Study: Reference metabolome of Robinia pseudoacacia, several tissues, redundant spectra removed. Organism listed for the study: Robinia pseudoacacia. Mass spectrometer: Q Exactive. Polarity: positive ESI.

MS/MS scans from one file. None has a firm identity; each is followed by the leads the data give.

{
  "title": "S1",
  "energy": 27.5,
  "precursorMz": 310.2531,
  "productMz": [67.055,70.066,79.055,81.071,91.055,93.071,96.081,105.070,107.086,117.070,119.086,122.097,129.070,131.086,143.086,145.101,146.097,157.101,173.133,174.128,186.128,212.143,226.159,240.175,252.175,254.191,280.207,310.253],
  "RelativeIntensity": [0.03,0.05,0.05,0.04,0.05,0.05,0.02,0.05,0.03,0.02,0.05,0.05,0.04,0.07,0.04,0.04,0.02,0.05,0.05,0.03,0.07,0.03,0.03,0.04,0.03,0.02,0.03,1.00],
  "annotation": ["C5H7+","C4H8N+","C6H7+","C6H9+","C7H7+","C7H9+","C6H10N+","C8H9+","C8H11+","C9H9+","C9H11+","C8H12N+","C10H9+","C10H11+","C11H11+","C11H13+","C10H12N+","C12H13+","C13H17+","C12H16N+","C13H16N+","C15H18N+ (loss of C7H14)","C16H20N+ (loss of C6H12)","C17H22N+ (loss of C5H10)","C18H22N+ (loss of C4H10)","C18H24N+ (loss of C4H8)","C20H26N+ (loss of C2H6)","C22H32N+ precursor"]
}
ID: Tentative composition C22H32N+. (p = 0.77)

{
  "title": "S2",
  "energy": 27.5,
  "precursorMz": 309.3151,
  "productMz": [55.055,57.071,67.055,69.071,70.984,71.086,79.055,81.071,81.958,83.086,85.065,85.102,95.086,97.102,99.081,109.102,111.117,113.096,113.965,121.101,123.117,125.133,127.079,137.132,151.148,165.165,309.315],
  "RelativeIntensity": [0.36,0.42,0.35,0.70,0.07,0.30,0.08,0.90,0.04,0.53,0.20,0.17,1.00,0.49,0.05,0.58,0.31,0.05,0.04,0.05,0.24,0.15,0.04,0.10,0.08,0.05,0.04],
  "annotation": ["C4H7+","C4H9+","C5H7+","C5H9+","","C5H11+","C6H7+","C6H9+","","C6H11+","C5H9O+","C6H13+","C7H11+","C7H13+","C6H11O+","C8H13+","C8H15+","C7H13O+","","C9H13+","C9H15+","C9H17+","","C10H17+","C11H19+","C12H21+","C21H41O+ precursor"]
}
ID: A weak lead: FOH 21:2, C21H40O, [M+H]+. (p = 0.52)

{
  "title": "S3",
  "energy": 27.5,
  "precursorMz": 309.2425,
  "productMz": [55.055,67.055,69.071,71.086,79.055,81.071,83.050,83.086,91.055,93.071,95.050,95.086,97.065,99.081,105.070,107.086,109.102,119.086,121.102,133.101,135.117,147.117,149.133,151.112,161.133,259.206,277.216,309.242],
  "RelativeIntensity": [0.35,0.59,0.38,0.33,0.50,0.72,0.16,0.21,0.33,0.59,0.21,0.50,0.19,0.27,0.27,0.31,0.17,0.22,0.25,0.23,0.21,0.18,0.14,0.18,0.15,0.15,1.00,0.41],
  "annotation": ["C4H7+","C5H7+","C5H9+","C5H11+","C6H7+","C6H9+","C5H7O+","C6H11+","C7H7+","C7H9+","C6H7O+","C7H11+","C6H9O+","C6H11O+","C8H9+","C8H11+","C8H13+","C9H11+","C9H13+","C10H13+","C10H15+","C11H15+","C11H17+","C10H15O+","C12H17+","C18H27O+ (loss of CH6O2)","C18H29O2+ (loss of CH4O)","C19H33O3+ precursor"]
}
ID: A weak lead: FA 18:3;O methyl ester, C19H32O3, [M+H]+. (p = 0.64)

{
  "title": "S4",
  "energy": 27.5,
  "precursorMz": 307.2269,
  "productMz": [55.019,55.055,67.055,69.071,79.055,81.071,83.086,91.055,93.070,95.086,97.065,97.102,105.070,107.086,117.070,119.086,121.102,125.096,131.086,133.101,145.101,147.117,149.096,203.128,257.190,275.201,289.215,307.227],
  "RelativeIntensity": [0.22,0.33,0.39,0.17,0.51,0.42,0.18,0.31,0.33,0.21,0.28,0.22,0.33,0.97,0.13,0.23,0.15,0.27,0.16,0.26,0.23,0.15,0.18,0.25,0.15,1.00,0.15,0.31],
  "annotation": ["C3H3O+","C4H7+","C5H7+","C5H9+","C6H7+","C6H9+","C6H11+","C7H7+","C7H9+","C7H11+","C6H9O+","C7H13+","C8H9+","C8H11+","C9H9+","C9H11+","C9H13+","C8H13O+","C10H11+","C10H13+","C11H13+","C11H15+","C10H13O+","","C18H25O+ (loss of CH6O2)","C18H27O2+ (loss of CH4O)","","C19H31O3+ precursor"]
}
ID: A weak lead: FA 18:4;O methyl ester, C19H30O3, [M+H]+. (p = 0.50)

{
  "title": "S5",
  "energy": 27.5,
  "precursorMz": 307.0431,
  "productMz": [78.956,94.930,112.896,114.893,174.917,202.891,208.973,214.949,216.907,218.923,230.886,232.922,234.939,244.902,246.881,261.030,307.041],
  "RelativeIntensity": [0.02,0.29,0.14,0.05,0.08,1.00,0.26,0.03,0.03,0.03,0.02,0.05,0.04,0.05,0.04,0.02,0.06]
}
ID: Reads as inorganic or metal-containing ion. (p = 0.80)

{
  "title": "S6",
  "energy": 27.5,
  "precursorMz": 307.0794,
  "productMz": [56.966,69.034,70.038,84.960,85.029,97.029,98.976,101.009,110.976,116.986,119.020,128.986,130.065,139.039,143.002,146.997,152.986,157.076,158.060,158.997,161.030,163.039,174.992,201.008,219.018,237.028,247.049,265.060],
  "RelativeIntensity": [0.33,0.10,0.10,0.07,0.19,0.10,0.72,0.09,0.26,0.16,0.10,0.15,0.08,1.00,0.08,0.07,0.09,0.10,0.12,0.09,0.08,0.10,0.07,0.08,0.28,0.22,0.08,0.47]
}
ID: Low-mass fragments fit 157.076 C10H9N2+, 139.039 C7H7O3+, 130.065 C9H8N+, 97.029 C5H5O2+.

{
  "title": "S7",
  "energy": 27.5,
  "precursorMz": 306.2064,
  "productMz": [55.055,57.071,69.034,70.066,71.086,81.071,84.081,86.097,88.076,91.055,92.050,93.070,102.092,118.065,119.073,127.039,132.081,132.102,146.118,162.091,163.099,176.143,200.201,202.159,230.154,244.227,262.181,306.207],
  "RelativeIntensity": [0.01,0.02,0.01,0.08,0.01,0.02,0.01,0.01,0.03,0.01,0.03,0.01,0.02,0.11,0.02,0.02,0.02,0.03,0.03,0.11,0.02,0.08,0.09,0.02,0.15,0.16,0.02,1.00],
  "annotation": ["C4H7+","C4H9+","C4H5O+","C4H8N+","C5H11+","C6H9+","C5H10N+","C5H12N+","C4H10NO+","C7H7+","C6H6N+","C7H9+","C5H12NO+","C8H8N+","C8H9N+•","C6H7O3+","C9H10N+","C6H14NO2+","C7H16NO2+","C10H12NO+","C10H13NO+•","C12H18N+","","C14H20N+","C15H20NO+ (loss of C3H8O2)","","C16H24NO2+ (loss of C2H4O)","C18H28NO3+ precursor"]
}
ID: Composition C18H28NO3+; not identified further. (p = 0.99)

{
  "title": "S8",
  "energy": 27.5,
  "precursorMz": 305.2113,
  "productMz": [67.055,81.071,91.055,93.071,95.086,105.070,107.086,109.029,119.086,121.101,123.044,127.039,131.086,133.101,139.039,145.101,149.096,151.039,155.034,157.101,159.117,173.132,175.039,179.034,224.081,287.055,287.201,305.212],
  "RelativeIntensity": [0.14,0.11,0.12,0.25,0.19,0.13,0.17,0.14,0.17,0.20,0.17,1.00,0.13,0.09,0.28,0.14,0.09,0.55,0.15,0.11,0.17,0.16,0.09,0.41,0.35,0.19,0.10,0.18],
  "annotation": ["C5H7+","C6H9+","C7H7+","C7H9+","C7H11+","C8H9+","C8H11+","C6H5O2+","C9H11+","C9H13+","C7H7O2+","C6H7O3+","C10H11+","C10H13+","C7H7O3+","C11H13+","C10H13O+","C8H7O3+","","C12H13+","C12H15+","C13H17+","","","","","C19H27O2+ (loss of H2O)","C19H29O3+ precursor"]
}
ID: Likely formula C19H28O3 ([M+H]+, ion C19H29O3+). (p = 0.85).
Ranked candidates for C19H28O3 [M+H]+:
  11-Ketoandrosterone, CC12CC(=O)C3C(CCC4CC(O)CCC43C)C1CCC2=O 0.14
  15-norlabda-8(20),12E-diene-14-carboxaldehyde-19-oic acid, C=C1CCC2C(C)(C(=O)O)CCCC2(C)C1CC=C(C)C=O 0.04
  something else 0.82

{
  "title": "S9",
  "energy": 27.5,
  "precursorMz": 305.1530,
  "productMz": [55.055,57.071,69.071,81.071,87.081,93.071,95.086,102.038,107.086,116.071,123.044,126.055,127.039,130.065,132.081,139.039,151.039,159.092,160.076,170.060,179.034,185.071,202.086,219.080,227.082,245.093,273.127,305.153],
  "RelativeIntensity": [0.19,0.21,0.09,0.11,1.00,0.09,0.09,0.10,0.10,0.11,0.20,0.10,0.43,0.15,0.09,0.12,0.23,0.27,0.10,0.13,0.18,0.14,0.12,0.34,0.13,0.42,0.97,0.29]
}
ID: Tentative formulas, best first: C13H25N2O4S+ (65% of fragment height). Precursor loses CH4O to 273.127. Low-mass fragments fit 159.092 C10H11N2+, 132.081 C9H10N+, 130.065 C9H8N+, 127.039 C6H7O3+, 126.055 C6H8NO2+, 123.044 C7H7O2+, 116.071 C5H10NO2+, 107.086 C8H11+, 95.086 C7H11+, 87.081 C5H11O+, 81.071 C6H9+.

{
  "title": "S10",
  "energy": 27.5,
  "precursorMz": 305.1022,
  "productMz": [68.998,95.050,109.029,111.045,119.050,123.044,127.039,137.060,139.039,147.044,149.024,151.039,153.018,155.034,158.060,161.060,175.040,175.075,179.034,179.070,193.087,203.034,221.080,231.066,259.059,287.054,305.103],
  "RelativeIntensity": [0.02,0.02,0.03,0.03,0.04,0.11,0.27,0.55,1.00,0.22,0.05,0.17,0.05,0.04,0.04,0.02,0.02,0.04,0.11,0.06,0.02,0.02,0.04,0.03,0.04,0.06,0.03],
  "annotation": ["","","","","","C7H7O2+","C6H7O3+","C8H9O2+","C7H7O3+","C9H7O2+","C8H5O3+","C8H7O3+","C7H5O4+","C7H7O4+","","","","","C9H7O4+","C10H11O3+","","","","","","","C16H17O6+ precursor"]
}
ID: Tentatively Symplocosidin, COc1cc(C2Oc3cc(O)cc(O)c3CC2O)ccc1O (C16H16O6, [M+H]+). Class: Flavonoids. (p = 0.54).
Ranked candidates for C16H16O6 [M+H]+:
  Symplocosidin, COc1cc(C2Oc3cc(O)cc(O)c3CC2O)ccc1O 0.54
  4'-O-Methylcatechin, COc1ccc(C2Oc3cc(O)cc(O)c3CC2O)cc1O 0.10
  something else 0.36

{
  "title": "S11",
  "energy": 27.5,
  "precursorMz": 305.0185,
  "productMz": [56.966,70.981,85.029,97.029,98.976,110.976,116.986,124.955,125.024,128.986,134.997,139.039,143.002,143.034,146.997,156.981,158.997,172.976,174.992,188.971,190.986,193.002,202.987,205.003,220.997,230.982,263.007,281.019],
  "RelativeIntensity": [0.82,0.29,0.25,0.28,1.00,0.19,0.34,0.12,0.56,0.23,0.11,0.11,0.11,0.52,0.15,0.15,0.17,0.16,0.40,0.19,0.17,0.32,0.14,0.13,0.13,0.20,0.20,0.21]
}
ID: Likely calcium adduct ion: CaC9H13O9+. (p = 0.79)

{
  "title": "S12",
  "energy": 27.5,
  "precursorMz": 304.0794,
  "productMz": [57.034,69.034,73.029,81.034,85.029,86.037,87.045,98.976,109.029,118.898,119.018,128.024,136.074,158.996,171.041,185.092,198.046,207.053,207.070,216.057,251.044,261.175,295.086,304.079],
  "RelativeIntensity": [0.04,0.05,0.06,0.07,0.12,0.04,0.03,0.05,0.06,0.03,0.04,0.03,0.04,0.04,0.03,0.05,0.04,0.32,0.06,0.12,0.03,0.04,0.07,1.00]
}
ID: Low-mass fragments fit 109.029 C6H5O2+, 87.045 C4H7O2+, 85.029 C4H5O2+, 73.029 C3H5O2+, 69.034 C4H5O+.

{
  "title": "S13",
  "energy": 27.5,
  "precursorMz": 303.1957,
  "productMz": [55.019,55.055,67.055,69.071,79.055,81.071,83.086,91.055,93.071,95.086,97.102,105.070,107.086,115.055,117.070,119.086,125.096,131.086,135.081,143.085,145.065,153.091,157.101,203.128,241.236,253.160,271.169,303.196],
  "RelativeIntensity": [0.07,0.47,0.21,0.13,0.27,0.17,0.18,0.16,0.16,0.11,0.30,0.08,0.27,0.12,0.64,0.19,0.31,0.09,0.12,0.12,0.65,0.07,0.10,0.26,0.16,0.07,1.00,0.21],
  "annotation": ["C3H3O+","C4H7+","C5H7+","C5H9+","C6H7+","C6H9+","C6H11+","C7H7+","C7H9+","C7H11+","C7H13+","C8H9+","C8H11+","C9H7+","C9H9+","C9H11+","C8H13O+","C10H11+","C9H11O+","C11H11+","C10H9O+","C9H13O2+","C12H13+","","","C18H21O+ (loss of CH6O2)","C18H23O2+ (loss of CH4O)","C19H27O3+ precursor"]
}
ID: Likely formula C19H26O3 ([M+H]+, ion C19H27O3+). (p = 0.79)

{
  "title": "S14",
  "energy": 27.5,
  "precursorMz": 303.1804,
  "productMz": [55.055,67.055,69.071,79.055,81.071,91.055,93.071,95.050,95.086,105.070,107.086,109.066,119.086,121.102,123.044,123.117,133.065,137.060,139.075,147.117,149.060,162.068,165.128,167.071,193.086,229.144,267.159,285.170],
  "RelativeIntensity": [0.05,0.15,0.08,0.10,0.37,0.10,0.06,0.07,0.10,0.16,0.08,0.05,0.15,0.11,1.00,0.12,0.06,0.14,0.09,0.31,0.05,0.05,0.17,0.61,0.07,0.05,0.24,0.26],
  "annotation": ["C4H7+","C5H7+","C5H9+","C6H7+","C6H9+","C7H7+","C7H9+","C6H7O+","C7H11+","C8H9+","C8H11+","C7H9O+","C9H11+","C9H13+","C7H7O2+","C9H15+","C9H9O+","C8H9O2+","C8H11O2+","C11H15+","C9H9O2+","","C11H17O+","","","C12H21O4+ (loss of C3H6O2)","C15H23O4+ (loss of 2 H2O)","C15H25O5+ (loss of H2O)"]
}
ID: Likely formula C15H26O6 ([M+H]+, ion C15H27O6+). (p = 0.88)

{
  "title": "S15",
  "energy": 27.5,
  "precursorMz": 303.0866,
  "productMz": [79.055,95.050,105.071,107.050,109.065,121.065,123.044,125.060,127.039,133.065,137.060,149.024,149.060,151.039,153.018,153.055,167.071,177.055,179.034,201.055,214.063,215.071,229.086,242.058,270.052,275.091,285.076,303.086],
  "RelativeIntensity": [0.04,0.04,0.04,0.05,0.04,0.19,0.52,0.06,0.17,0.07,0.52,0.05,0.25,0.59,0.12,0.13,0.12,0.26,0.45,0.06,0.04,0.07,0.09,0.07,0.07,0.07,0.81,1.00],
  "annotation": ["C6H7+","C6H7O+","C8H9+","C7H7O+","C7H9O+","C8H9O+","C7H7O2+","C7H9O2+","C6H7O3+","C9H9O+","C8H9O2+","C8H5O3+","C9H9O2+","C8H7O3+","C7H5O4+","C8H9O3+","C9H11O3+","C10H9O3+","C9H7O4+","C12H9O3+","","C13H11O3+ (loss of C3H4O3)","C14H13O3+ (loss of C2H2O3)","","","C15H15O5+ (loss of CO)","C16H13O5+ (loss of H2O)","C16H15O6+ precursor"]
}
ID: [M+H]+ of C16H14O6; a weak lead is ferreirin, COc1ccc(C2COc3cc(O)cc(O)c3C2=O)c(O)c1 or something close to it. (p = 0.50).
Ranked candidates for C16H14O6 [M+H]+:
  ferreirin, COc1ccc(C2COc3cc(O)cc(O)c3C2=O)c(O)c1 0.15
  something else 0.85

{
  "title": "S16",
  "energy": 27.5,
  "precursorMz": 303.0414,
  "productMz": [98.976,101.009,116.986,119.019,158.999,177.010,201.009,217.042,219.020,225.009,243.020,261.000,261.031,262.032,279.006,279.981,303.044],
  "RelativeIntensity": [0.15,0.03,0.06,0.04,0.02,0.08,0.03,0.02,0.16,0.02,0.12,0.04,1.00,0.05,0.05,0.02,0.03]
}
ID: Precursor loses C2H2O to 261.031, C2H4O2 to 243.020.

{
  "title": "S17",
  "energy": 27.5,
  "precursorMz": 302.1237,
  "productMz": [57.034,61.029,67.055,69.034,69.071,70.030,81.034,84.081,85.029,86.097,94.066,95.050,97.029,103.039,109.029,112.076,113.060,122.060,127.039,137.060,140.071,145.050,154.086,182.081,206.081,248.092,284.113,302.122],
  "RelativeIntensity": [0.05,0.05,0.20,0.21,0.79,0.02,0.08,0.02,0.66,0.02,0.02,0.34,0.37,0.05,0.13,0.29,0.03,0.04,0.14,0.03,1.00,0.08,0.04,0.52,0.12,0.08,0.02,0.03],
  "annotation": ["C3H5O+","C2H5O2+","C5H7+","C4H5O+","C5H9+","","C5H5O+","","C4H5O2+","","","C6H7O+","C5H5O2+","C4H7O3+","C6H5O2+","C6H10NO+","","C7H8NO+","C6H7O3+","","C7H10NO2+","C6H9O4+","C8H12NO2+","C9H12NO3+","C11H12NO3+ (loss of C2H8O4)","C13H14NO4+ (loss of 3 H2O)","","C13H20NO7+ precursor"]
}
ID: Likely formula C13H19NO7 ([M+H]+, ion C13H20NO7+). (p = 0.85).
Ranked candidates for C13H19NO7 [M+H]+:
  CCC1=C(C)C(=O)N(C2OC(CO)C(O)C(O)C2O)C1=O 0.39
  something else 0.61

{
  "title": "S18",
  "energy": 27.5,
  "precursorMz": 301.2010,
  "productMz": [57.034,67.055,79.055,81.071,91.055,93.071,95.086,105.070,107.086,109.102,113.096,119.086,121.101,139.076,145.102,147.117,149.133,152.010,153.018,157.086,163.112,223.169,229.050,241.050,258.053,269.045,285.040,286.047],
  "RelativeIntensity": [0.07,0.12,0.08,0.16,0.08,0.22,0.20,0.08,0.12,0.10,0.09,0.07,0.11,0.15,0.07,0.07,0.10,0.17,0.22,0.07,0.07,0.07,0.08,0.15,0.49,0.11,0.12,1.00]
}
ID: Tentative composition C16H29O5+. The call may need more than this one scan.

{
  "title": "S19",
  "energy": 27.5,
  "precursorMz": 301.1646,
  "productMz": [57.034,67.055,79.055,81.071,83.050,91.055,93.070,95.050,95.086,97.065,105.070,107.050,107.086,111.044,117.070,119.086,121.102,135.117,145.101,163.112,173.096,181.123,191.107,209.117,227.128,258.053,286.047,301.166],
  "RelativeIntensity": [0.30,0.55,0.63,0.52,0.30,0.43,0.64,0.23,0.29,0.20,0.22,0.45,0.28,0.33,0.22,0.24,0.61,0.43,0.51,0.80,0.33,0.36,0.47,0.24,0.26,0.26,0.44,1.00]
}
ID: Precursor loses C6H12O6 to 121.102. Low-mass fragments fit 163.112 C11H15O+, 135.117 C10H15+, 121.102 C9H13+, 119.086 C9H11+, 111.044 C6H7O2+, 107.086 C8H11+, 107.050 C7H7O+, 105.070 C8H9+, 97.065 C6H9O+, 95.086 C7H11+, 95.050 C6H7O+, 93.070 C7H9+, 91.055 C7H7+, 81.071 C6H9+.
